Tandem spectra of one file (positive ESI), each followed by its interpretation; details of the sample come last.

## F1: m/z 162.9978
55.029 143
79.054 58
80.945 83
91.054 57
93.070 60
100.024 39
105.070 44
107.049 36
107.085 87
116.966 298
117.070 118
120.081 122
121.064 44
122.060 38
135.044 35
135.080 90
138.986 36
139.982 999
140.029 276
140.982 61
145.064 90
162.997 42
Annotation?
Likely inorganic or metal-containing ion. This scan alone may not settle the call. (p = 0.78). Retention time: 3.0 min.

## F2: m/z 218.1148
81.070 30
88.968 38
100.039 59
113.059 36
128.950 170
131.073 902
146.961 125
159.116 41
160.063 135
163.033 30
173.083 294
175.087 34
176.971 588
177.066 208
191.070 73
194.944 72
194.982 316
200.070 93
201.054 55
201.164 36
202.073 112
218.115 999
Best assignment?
Composition C11H17NNaO2+; not identified further. This ion alone may not settle the call. Some main peaks are unassigned, so the spectrum may be mixed. Retention time: 3.0 min.

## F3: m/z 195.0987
69.045 47 C3H5N2+ loss of C4H6N4O
98.071 34
113.963 13
136.062 13
137.096 21
138.077 13
154.122 44
165.088 999 C6H9N6+ loss of CH2O
166.092 37
177.054 13
178.086 29
Identity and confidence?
Ion formula probably C7H11N6O+. Possibly formed in the source. (p = 0.88). Retention time: 3.0 min.

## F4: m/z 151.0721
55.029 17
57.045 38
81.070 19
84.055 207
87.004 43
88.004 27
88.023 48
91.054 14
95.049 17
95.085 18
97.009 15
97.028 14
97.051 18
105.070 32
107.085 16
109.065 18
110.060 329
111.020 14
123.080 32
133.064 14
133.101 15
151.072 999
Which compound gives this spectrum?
By mass alone: 110.060 C6H8NO+, 109.065 C7H9O+, 97.051 C3H5N4+, 95.085 C7H11+, 95.049 C6H7O+, 84.055 C3H6N3+, 81.070 C6H9+, 57.045 C2H5N2+. Retention time: 3.0 min.

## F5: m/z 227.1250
90.976 11
107.085 12
121.101 11
128.951 12
146.961 12
151.072 124 C7H12NaO2+ loss of C3H8O2
163.074 11
163.111 16
163.940 26
165.088 999 C8H14NaO2+ loss of C2H6O2
166.085 55
167.070 107
167.106 11
181.950 28
185.099 10
186.956 17
191.106 20
195.099 240 C9H16NaO3+ loss of CH4O
196.102 10
209.116 15
227.125 45 C10H20NaO4+ precursor
Identity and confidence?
Ion formula probably C10H20NaO4+. This spectrum alone may not be enough to confirm it. (p = 0.60). Retention time: 3.0 min.

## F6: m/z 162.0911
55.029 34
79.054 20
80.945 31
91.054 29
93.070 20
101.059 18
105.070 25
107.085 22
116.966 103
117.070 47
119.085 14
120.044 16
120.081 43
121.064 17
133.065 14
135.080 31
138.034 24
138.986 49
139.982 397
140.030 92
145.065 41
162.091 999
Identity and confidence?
Ion formula probably C10H12NO+. Retention time: 3.0 min.

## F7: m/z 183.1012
80.049 43
93.070 27 C7H9+ loss of C3H6O3
95.049 24 C6H7O+ loss of C4H8O2
95.085 47 C7H11+ loss of C3H4O3
111.044 32 C6H7O2+ loss of C4H8O
113.963 117
119.085 26 C9H11+ loss of CH2O2 + H2O
122.060 156
123.044 189 C7H7O2+ loss of C3H8O
123.063 31
123.080 74 C8H11O+ loss of C2H4O2
125.059 104 C7H9O2+ loss of C3H6O
131.974 51
137.096 61 C9H13O+ loss of CH2O2
139.075 109 C8H11O2+ loss of C2H4O
141.054 47 C7H9O3+ loss of C3H6
141.958 31
159.969 42
165.090 71 C10H13O2+ loss of H2O
166.085 28
167.070 67 C9H11O3+ loss of CH4
183.101 999 C10H15O3+ precursor
Best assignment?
C10H15O3+; most likely C10H14O3 as [M+H]+. No structure assigned. (p = 0.76). Retention time: 3.1 min.

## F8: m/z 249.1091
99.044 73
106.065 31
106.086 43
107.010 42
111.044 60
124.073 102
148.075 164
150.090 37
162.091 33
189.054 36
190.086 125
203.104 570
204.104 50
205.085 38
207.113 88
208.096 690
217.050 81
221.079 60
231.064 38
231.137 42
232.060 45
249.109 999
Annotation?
Composition C12H18NaO4+; not identified further. This ion alone may not settle the call. Retention time: 3.1 min.

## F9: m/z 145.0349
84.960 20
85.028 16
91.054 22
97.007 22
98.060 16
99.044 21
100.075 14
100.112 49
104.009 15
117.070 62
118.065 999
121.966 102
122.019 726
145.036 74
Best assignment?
No confident match or formula. Retention time: 3.1 min.

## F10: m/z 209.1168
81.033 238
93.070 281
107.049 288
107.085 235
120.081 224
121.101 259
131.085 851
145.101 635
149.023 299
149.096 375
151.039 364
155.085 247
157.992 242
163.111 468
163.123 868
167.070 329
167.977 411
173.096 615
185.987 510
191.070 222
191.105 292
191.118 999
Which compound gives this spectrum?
Neutral losses: 2 H2O to 173.096, CH2O2 to 163.111, C2H4O2 to 149.096, CH2O2 + H2O to 145.101. By mass alone: 163.123 C10H15N2+, 163.111 C11H15O+, 149.096 C10H13O+, 145.101 C11H13+, 131.085 C10H11+, 121.101 C9H13+, 107.085 C8H11+, 107.049 C7H7O+, 93.070 C7H9+, 81.033 C5H5O+. Retention time: 3.1 min.

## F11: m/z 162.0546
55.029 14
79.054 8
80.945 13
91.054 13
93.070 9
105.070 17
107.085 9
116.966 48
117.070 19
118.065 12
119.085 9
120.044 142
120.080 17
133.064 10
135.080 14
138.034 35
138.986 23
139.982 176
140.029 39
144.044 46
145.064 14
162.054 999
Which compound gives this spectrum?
C9H8NO2+; most likely C9H7NO2 as [M+H]+. No structure assigned. Retention time: 3.1 min.

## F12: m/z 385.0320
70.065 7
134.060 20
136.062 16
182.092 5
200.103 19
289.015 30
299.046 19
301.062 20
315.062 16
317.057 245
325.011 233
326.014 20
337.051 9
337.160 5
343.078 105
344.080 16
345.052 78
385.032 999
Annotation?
Ion formula probably C14H16Cl2N2NaO5+. This ion alone may not settle the call. Retention time: 3.1 min.

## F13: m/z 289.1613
113.059 15
151.072 768
152.077 21
165.088 861
166.092 28
195.098 999 C7H11N6O+ loss of C3H10O3
196.102 38
212.070 19
227.125 65 C8H15N6O2+ loss of C2H6O2
247.133 12
257.135 53 C9H17N6O3+ loss of CH4O
271.060 19
271.107 11
275.146 24
What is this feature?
[M+H]+ of C10H20N6O4; best candidate, uncertain: COCN(CO)c1nc(N)nc(N(COC)COC)n1. Class: Organooxygen compounds. (p = 0.50). Retention time: 3.1 min.
Ranked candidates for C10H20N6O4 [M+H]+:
- COCN(CO)c1nc(N)nc(N(COC)COC)n1, p=0.50
- COCNc1nc(NCOC)nc(N(CO)COC)n1, p=0.13
- not listed, p=0.37

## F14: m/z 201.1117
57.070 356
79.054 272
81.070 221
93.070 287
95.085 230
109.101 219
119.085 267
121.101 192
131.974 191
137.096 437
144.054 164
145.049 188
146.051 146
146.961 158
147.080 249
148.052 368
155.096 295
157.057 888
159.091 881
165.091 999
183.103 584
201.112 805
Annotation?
C10H17O4+; most likely C10H16O4 as [M+H]+. No structure assigned. Retention time: 3.1 min.

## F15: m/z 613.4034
76.076 20
81.070 47 C6H9+
84.081 139 C5H10N+
95.085 11
115.039 11
116.107 999 C6H14NO+
117.110 28
123.117 146 C9H15+
142.122 53 C8H16NO+
159.065 27
166.159 32
198.185 30
202.107 28
216.123 130 C10H18NO4+
242.138 12
298.201 93 C16H28NO4+
324.215 18
399.284 33
613.403 310 C32H57N2O9+ precursor
Identity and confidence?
C32H57N2O9+; most likely C32H56N2O9 as [M+H]+. No structure assigned. (p = 0.78). Retention time: 3.2 min.

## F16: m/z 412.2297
182.117 40
214.107 55 C10H16NO4+ loss of C9H19NaO3
309.167 155 C15H26NaO5+ loss of C4H9NO2
310.170 19
325.161 999 C15H26NaO6+ loss of C4H9NO
326.165 101
353.156 26
394.273 11
412.230 216 C19H35NNaO7+ precursor
Identity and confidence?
Ion formula probably C19H35NNaO7+. This ion alone may not settle the call. (p = 0.65). Retention time: 3.2 min.

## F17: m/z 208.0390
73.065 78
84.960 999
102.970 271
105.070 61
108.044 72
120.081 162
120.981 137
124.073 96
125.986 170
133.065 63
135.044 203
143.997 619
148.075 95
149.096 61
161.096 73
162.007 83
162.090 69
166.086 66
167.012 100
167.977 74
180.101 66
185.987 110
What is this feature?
By mass alone: 73.065 C4H9O+. Retention time: 3.2 min.

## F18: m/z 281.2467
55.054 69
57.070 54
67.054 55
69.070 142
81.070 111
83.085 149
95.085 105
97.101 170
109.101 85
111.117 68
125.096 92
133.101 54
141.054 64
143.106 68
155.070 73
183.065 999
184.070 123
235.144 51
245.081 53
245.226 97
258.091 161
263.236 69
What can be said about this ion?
Composition C18H33O2+; not identified further. Some main peaks are unassigned, so the spectrum may be mixed. Retention time: 3.2 min.

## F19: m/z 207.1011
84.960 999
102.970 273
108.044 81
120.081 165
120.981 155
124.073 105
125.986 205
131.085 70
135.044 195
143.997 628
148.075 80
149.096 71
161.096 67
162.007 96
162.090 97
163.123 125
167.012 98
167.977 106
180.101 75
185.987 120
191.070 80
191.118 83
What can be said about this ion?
Likely calcium adduct ion: CaC6H19N2O3+. (p = 0.69). Retention time: 3.2 min.

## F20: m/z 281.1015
55.054 60 C4H7+
57.070 55 C4H9+
67.054 68 C5H7+
69.070 147 C5H9+
81.070 118 C6H9+
83.085 129 C6H11+ loss of C8H6O6
95.085 120 C7H11+ loss of C7H6O6
97.101 151 C7H13+ loss of C7H4O6
109.101 78 C8H13+ loss of C6H4O6
111.117 64
133.101 67 C10H13+ loss of C4H4O6
137.060 72 C8H9O2+ loss of C6H8O4
147.116 57 C11H15+ loss of C3H2O6
155.070 82 C8H11O3+ loss of C6H6O3
183.065 999 C9H11O4+ loss of C5H6O2
184.072 96
206.137 79
234.132 85
245.226 92
258.091 144
263.237 68
281.102 137 C14H17O6+ precursor
Which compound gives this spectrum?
C14H17O6+; most likely C14H16O6 as [M+H]+. No structure assigned. (p = 0.76). Retention time: 3.2 min.

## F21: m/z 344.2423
81.070 40 C6H9+
84.081 40 C5H10N+
85.065 54 C5H9O+
86.096 43 C5H12N+
95.049 63 C6H7O+
101.023 94 C4H5O3+
102.091 87 C5H12NO+
109.101 54 C8H13+
123.044 54 C7H7O2+
123.117 50 C9H15+
145.049 108 C6H9O4+ loss of C12H25NO
183.065 119 C9H11O4+ loss of C9H23NO
184.169 52 C11H22NO+ loss of C7H12O4
187.096 53 C9H15O4+ loss of C9H19NO
202.107 39 C9H16NO4+ loss of C9H18O
204.123 199 C9H18NO4+ loss of C9H16O
221.081 38
244.154 768 C12H22NO4+ loss of C6H12O
245.157 58
281.102 60
299.112 258
344.242 999 C18H34NO5+ precursor
Best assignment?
C18H34NO5+; most likely C18H33NO5 as [M+H]+. No structure assigned. Class: Fatty Acyls. This scan alone may not settle the call. (p = 0.91). Retention time: 3.2 min.
Ranked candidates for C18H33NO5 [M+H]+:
- CCCOC(=O)CCC(=O)OC1CC(C)(C)N(CCO)C(C)(C)C1 (in silico), p=0.06
- CC(C)OC(=O)CCC(=O)OC1CC(C)(C)N(CCO)C(C)(C)C1 (in silico), p=0.04
- not listed, p=0.90

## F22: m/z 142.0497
55.054 22
56.965 88
70.012 132
79.018 999 C5H3O+ loss of CH5NO2
81.070 29
83.085 22
84.081 24
88.023 630
95.085 26
97.028 75 C5H5O2+ loss of CH3NO
97.065 40
97.101 26
100.039 51 C4H6NO2+ loss of C2H2O
102.034 85
111.039 41
113.963 45
115.039 52 C5H7O3+ loss of HCN
118.962 22
120.023 133
125.023 87 C6H5O3+ loss of NH3
131.974 26
142.050 256 C6H8NO3+ precursor
What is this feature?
Ion formula probably C6H8NO3+. (p = 0.56). Retention time: 3.2 min.

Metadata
Organism: Alternaria
MS platform: Q Exactive
Extract: ethyl acetate
Time: 3 weeks
Method: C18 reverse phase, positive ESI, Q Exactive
Material: fungal culture extract
Dataset: Chemical and Genetic Fungal Diversity
